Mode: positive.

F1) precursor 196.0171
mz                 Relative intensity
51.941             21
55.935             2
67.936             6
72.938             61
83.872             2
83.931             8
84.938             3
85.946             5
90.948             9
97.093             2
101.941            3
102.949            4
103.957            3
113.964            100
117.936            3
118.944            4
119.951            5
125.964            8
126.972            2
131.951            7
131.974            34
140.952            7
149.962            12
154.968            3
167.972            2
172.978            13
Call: Likely inorganic or metal-containing ion. (p = 0.80). It comes off at 16.2 min.

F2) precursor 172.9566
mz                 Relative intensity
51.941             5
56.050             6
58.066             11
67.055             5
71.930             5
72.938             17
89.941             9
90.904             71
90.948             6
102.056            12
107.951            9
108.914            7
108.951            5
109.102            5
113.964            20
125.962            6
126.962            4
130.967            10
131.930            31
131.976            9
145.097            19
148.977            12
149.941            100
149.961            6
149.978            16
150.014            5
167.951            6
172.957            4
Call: Likely inorganic or metal-containing ion. (p = 0.80). It comes off at 16.2 min.

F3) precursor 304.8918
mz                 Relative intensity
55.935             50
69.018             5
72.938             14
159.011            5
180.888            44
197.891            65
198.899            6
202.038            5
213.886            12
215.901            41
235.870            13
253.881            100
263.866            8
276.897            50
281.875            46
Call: Likely inorganic or metal-containing ion. (p = 0.80). It comes off at 16.2 min.

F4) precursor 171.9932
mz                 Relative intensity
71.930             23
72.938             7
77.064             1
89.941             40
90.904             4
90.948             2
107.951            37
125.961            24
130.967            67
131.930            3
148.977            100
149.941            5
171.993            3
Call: Likely inorganic or metal-containing ion. (p = 0.80). It comes off at 16.2 min.

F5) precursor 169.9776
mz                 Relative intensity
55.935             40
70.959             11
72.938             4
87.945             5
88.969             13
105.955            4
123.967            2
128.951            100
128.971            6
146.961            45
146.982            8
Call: Likely inorganic or metal-containing ion. (p = 0.80). It comes off at 16.2 min.

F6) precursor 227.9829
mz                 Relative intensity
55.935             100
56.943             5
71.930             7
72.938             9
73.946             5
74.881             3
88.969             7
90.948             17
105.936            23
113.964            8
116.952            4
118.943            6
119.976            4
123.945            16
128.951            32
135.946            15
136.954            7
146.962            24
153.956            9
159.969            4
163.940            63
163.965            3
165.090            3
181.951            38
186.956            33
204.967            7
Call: Likely inorganic or metal-containing ion. (p = 0.80). It comes off at 16.2 min.

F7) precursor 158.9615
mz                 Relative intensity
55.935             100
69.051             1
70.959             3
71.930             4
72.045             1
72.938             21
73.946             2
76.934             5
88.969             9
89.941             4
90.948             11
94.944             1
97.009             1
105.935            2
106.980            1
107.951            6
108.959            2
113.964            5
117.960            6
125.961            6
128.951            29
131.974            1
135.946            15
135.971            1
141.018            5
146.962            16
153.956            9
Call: Likely inorganic or metal-containing ion. (p = 0.80). It comes off at 16.3 min.

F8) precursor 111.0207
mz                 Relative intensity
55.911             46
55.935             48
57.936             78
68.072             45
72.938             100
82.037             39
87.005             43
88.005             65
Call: Tentative composition C2H8O3P+. A better scan would help confirm this. Some main peaks are unassigned, so the spectrum may be mixed. It comes off at 16.3 min.

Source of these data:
Instrument: Q Exactive
Study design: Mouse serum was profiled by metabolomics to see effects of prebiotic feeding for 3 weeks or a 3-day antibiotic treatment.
Sample: run type: pooled QC
Project: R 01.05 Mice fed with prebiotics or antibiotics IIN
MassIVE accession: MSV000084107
